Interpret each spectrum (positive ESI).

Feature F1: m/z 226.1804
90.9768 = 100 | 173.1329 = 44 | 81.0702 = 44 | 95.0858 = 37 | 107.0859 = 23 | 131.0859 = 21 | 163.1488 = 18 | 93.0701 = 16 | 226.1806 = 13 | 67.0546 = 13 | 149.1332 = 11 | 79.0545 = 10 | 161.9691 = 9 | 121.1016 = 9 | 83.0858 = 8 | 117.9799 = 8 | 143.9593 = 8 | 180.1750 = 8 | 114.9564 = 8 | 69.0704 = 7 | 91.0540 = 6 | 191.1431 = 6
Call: Fragment formulas: 173.1329 C13H17+, 163.1488 C12H19+, 131.0859 C10H11+, 107.0859 C8H11+, 95.0858 C7H11+, 81.0702 C6H9+. Composition C13H24NO2+; not identified further. (p = 1.00). Retention 443 s.

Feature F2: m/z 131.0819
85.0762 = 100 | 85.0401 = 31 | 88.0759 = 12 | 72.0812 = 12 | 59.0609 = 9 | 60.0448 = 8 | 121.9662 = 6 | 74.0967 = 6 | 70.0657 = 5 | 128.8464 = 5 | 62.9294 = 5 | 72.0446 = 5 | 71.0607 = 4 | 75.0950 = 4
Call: Precursor loses HNCO to 88.0759, CH2O2 to 85.0762, C2H6O to 85.0401. Assigned ions: 88.0759 C4H10NO+, 85.0762 C4H9N2+, 85.0401 C3H5N2O+, 72.0812 C4H10N+, 60.0448 C2H6NO+, 59.0609 C2H7N2+. Likely formula C5H10N2O2 ([M+H]+, ion C5H11N2O2+). Likely class: Carboxylic acids and derivatives. (p = 0.82). Retention 460 s.
Structure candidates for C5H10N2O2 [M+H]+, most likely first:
- O=C(O)C1CCCNN1: 0.20
- 1-amino-l-proline, NN1CCCC1C(=O)O: 0.06
- piperazine-2-carboxylic acid, O=C(O)C1CNCCN1: 0.05
- other: 0.69

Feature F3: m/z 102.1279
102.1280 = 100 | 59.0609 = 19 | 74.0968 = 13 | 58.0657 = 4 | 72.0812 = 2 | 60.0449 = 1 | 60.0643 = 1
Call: Precursor loses C2H4 to 74.0968. Main product ions: 74.0968 C4H12N+, 58.0657 C3H8N+. Composition C6H16N+; not identified further. Likely class: Organonitrogen compounds. (p = 0.97). Retention 477 s.

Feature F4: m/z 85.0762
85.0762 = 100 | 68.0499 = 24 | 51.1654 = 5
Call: Precursor loses NH3 to 68.0499. Composition C4H9N2+; not identified further. A better scan would help confirm this. (p = 0.98). Retention 459 s.
Structure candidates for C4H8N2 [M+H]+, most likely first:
- 4-aminobutanenitrile, N#CCCCN: 0.20
- 3,4-dihydro-2H-pyrrol-5-amine, NC1=NCCC1: 0.04
- other: 0.76

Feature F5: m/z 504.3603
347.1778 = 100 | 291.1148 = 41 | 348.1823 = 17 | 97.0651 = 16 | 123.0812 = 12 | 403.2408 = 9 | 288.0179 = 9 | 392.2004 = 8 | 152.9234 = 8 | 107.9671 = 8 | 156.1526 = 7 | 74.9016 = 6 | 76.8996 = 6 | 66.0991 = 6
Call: By mass alone: 123.0812 C8H11O+, 97.0651 C6H9O+. Ranked ion formulas (unconfirmed): C30H51NO3P+, score 0.13. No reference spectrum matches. Retention 486 s.

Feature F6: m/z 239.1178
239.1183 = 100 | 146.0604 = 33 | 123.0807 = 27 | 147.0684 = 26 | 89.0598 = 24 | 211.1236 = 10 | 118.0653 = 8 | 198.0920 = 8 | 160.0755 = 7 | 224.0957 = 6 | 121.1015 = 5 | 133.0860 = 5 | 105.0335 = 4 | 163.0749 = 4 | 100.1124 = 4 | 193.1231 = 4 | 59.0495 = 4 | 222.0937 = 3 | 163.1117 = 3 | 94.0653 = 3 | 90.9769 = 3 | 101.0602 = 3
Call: Precursor loses CO to 211.1236. Ion formula probably C15H15N2O+. This spectrum alone may not be enough to confirm it. (p = 0.83). Retention 463 s.

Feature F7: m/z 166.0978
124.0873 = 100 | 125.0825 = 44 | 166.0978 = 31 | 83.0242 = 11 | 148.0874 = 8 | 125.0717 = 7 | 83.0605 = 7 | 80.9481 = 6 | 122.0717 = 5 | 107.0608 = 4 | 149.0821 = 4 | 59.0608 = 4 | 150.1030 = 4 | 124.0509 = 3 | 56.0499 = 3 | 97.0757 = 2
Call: Precursor loses C2H2O to 124.0873. Peaks explained: 148.0874 C8H10N3+, 124.0873 C6H10N3+, 83.0242 C3H3N2O+. Likely formula C8H11N3O ([M+H]+, ion C8H12N3O+). (p = 0.88). Retention 484 s.
Structure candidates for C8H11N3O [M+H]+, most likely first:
- N-(2,5-dimethylpyrimidin-4-yl)acetamide, CC(=O)Nc1nc(C)ncc1C (in silico): 0.09
- CC(=O)Nc1cnc(C)nc1C (in silico): 0.04
- CC(=O)Nc1nc(C)cnc1C (in silico): 0.04
- other: 0.83

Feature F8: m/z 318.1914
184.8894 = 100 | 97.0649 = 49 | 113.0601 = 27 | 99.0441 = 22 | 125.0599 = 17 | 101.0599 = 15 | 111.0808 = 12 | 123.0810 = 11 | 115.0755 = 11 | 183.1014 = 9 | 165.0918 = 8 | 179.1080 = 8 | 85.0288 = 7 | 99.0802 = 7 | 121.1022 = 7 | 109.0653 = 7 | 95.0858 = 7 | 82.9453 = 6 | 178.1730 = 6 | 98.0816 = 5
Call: Main product ions: 113.0601 C6H9O2+, 99.0441 C5H7O2+, 97.0649 C6H9O+. Ion formula probably C15H28NO6+. (p = 0.61). Retention 467 s.

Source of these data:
Species: Homo sapiens
Instrument: Q Exactive
Study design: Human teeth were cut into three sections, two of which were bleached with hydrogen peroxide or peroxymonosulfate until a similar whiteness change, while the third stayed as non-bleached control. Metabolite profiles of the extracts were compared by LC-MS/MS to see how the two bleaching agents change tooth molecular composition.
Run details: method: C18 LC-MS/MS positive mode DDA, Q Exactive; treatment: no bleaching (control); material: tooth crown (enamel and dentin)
Data set: phase 3 300 human teeth samples
Repository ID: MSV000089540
